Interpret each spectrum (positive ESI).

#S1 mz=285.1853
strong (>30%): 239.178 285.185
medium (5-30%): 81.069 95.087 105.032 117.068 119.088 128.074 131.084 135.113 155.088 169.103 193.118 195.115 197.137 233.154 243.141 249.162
Best ion formula, uncertain: C19H25O2+. It comes off at 204 s.

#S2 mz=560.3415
strong (>30%): 89.060 [C4H9O2+] 133.085 [C6H13O3+] 177.111 [C8H17O4+] 337.107
medium (5-30%): 87.045 [C4H7O2+] 102.067 146.095 155.096 199.126 221.137 243.153 249.148 [C15H21O3+] 265.164 [C12H25O6+] 283.178 [C15H25NO4+•] 353.212 549.313 557.302 558.343
Best ion formula, uncertain: C28H50NO10+. A better scan would help confirm this. It comes off at 204 s.

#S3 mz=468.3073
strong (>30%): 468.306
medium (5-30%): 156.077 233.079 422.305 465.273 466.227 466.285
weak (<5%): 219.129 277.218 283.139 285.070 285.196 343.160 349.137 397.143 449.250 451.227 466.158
Best ion formula, uncertain: C24H42N3O6+. A better scan would help confirm this. It comes off at 204 s.

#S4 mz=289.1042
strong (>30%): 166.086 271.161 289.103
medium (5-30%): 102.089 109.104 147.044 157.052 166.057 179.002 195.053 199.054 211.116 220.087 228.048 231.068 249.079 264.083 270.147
Best ion formula, uncertain: C14H18NaO5+. A better scan would help confirm this. It comes off at 207 s.

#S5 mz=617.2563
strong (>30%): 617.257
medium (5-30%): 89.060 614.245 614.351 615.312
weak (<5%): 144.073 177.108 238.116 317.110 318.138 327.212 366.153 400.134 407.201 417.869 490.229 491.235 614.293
Best ion formula, uncertain: C30H42NaO12+. A better scan would help confirm this. It comes off at 208 s.

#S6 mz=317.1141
strong (>30%): 149.060 [C9H9O2+]
medium (5-30%): 105.034 [C7H5O+] 107.048 150.061 317.117 [C15H22ClO5+ (precursor)]
weak (<5%): 85.030 95.050 121.063 138.090 141.081 177.003 219.015 241.116 251.076 260.101 291.041 292.038 315.175
C15H22ClO5+; most likely C15H21ClO5 as [M+H]+. No structure assigned. A better scan would help confirm this. It comes off at 208 s.
Structure candidates for C15H21ClO5 [M+H]+, most likely first: 2-[2-[2-(2-chloroethoxy)ethoxy]ethoxy]ethyl benzoate, O=C(OCCOCCOCCOCCCl)c1ccccc1 (in silico), p=0.10; other, p=0.90

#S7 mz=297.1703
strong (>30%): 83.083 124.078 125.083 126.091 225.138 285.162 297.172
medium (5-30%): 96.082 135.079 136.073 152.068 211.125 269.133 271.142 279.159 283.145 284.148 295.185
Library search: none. No formula scored well. Losses from the precursor: H2O to 279.159. By mass alone: 126.091 C7H12NO+. It comes off at 208 s.

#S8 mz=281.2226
strong (>30%): 263.212 [C16H27N2O+ (H2O lost)] 281.222 [C16H29N2O2+ (precursor)]
medium (5-30%): 107.049 [C7H7O+] 165.139 [C10H17N2+] 235.220
weak (<5%): 105.034 [C7H5O+] 106.910 133.067 146.058 152.131 167.018 178.043 222.121 245.114 250.055 263.117 264.218 273.096
Best ion formula, uncertain: C16H29N2O2+. It comes off at 209 s.

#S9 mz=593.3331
strong (>30%): 343.165 [C19H23N2O4+] 344.172 [C19H24N2O4+•] 591.318 593.333 [C33H45N4O6+ (precursor)]
medium (5-30%): 285.160 345.176 468.249 [C26H34N3O5+] 469.256
weak (<5%): 164.071 211.123 [C14H15N2+] 225.138 269.128 271.144 283.145 286.162 466.234 467.240 470.263 [C26H36N3O5+]
C33H45N4O6+; most likely C33H44N4O6 as [M+H]+. No structure assigned. It comes off at 209 s.
Structure candidates for C33H44N4O6 [M+H]+, most likely first: CCC1=C(C)C(=O)NC1CC1=NC(=Cc2[nH]c(CC3NC(=O)C(CC)C3C)c(C)c2CCC(=O)O)C(CCC(=O)O)=C1C (in silico), p=0.12; CCC=C(C)C(Cc1[nH]c(C=C2N=C(CC3NC(=O)C(C)=C3CC)C(C)=C2CCC(=O)O)c(CCC(=O)O)c1C)NC=O, p=0.04; other, p=0.84

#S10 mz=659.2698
strong (>30%): 181.049 [C9H9O4+]
medium (5-30%): 199.061 [C9H11O5+] 281.158 343.102 [C15H19O9+] 657.364
weak (<5%): 107.049 [C7H7O+] 147.079 182.050 187.109 299.152 317.173 325.092 [C15H17O8+] 347.184 351.217 371.157 394.155 657.258 659.271 [C34H43O13+ (precursor)]
C34H43O13+; most likely C34H42O13 as [M+H]+. No structure assigned. It comes off at 209 s.
Structure candidates for C34H42O13 [M+H]+, most likely first: COc1cc(C(=O)OCC2OC(OC(CCc3ccc(O)cc3)CC(O)CCc3ccc(O)cc3)C(O)C(O)C2O)cc(OC)c1O (in silico), p=0.17; other, p=0.83

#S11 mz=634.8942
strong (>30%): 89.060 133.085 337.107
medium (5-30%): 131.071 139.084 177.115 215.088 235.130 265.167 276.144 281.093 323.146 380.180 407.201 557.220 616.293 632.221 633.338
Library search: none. No formula scored well. By mass alone: 133.085 C6H13O3+, 131.071 C6H11O3+, 89.060 C4H9O2+. Commonly read as 133.085 (polyethylene glycol unit), 89.060 (polyethylene glycol unit), though other structures fit. It comes off at 211 s.

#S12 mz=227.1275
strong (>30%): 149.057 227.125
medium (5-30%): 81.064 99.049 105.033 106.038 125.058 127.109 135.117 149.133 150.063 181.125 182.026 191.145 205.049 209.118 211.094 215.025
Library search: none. No formula scored well. Losses from the precursor: H2O to 209.118. It comes off at 213 s.

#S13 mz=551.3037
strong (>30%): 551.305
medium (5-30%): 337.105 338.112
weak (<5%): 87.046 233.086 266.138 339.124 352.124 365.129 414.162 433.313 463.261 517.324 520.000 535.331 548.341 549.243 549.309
The ion is C24H48NaO12+. This ion alone may not settle the call. It comes off at 213 s.

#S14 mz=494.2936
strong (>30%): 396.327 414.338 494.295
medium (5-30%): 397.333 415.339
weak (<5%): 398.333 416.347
The ion is C27H44NO5S+. It comes off at 214 s.

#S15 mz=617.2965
strong (>30%): 121.063 139.075 [C8H11O2+] 301.128 [C14H21O7+]
medium (5-30%): 93.068 107.049 [C7H7O+] 122.068 140.079 149.058 157.086 [C8H13O3+] 187.114 281.154 283.120 299.165 302.133 317.175 [C19H25O4+] 337.107 [C20H17O5+]
weak (<5%): 300.162 305.146
Best ion formula, uncertain: C33H45O11+. It comes off at 215 s.

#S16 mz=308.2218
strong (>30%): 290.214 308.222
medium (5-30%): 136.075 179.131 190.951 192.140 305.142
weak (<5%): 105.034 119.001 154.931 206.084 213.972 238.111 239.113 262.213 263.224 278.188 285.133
C18H30NO3+; most likely C18H29NO3 as [M+H]+. No structure assigned. It comes off at 215 s.

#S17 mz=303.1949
strong (>30%): 199.147 [C15H19+] 227.143 [C16H19O+ (C3H8O2 lost)] 239.181 257.190 [C18H25O+ (CH2O2 lost)] 285.185 [C19H25O2+ (H2O lost)] 303.195 [C19H27O3+ (precursor)]
medium (5-30%): 81.071 117.069 [C9H9+] 143.086 [C11H11+] 157.102 159.118 203.109 203.144 213.161 240.180 245.156 258.193 286.186
The ion is C19H27O3+. A better scan would help confirm this. It comes off at 215 s.

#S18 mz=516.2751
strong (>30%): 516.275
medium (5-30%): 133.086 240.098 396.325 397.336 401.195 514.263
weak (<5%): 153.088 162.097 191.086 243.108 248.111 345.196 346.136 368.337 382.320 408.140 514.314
Best ion formula, uncertain: C27H43NNaO5S+. This ion alone may not settle the call. It comes off at 216 s.

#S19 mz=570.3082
strong (>30%): 510.288 [C27H44NO6S+ (C2H4O2 lost)] 570.307 [C29H48NO8S+ (precursor)]
medium (5-30%): 115.075 [C6H11O2+] 145.102 [C11H13+] 149.060 [C9H9O2+] 161.134 255.211 337.105 353.179 365.134 412.321 [C27H42NO2+] 413.323 430.332 463.253 472.355 492.271 [C27H40O8+•] 511.293 567.340
Best ion formula, uncertain: C29H48NO8S+. A better scan would help confirm this. It comes off at 216 s.

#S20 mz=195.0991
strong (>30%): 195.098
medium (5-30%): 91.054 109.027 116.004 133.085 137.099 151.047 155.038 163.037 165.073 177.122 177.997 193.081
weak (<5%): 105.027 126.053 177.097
Best ion formula, uncertain: C9H16NaO3+. A better scan would help confirm this. It comes off at 216 s.

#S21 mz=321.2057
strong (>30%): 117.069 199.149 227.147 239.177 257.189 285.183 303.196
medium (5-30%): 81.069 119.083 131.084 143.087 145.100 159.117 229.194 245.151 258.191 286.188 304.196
The ion is C19H29O4+. A better scan would help confirm this. It comes off at 216 s.

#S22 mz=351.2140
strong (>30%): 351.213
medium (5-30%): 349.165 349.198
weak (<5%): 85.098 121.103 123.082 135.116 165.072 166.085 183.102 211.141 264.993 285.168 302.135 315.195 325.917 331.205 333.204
Best ion formula, uncertain: C18H32NaO5+. A better scan would help confirm this. It comes off at 218 s.

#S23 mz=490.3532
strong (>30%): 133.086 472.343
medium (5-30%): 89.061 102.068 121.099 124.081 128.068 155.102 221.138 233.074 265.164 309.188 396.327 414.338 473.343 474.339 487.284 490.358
The ion is C29H48NO5+. A better scan would help confirm this. It comes off at 218 s.

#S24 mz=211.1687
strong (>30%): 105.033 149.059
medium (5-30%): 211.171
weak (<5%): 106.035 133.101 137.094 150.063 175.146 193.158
The ion is C13H23O2+. A better scan would help confirm this. Much of the strong signal is not assigned to this ion. It comes off at 219 s.

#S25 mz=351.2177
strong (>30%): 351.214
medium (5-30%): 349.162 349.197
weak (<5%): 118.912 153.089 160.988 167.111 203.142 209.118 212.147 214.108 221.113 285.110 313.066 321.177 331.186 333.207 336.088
Best ion formula, uncertain: C20H31O5+. A better scan would help confirm this. It comes off at 219 s.

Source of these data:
Sample origin: Homo sapiens
Mass spectrometer: maXis
Material: feces
Data set: Danone fermentation study
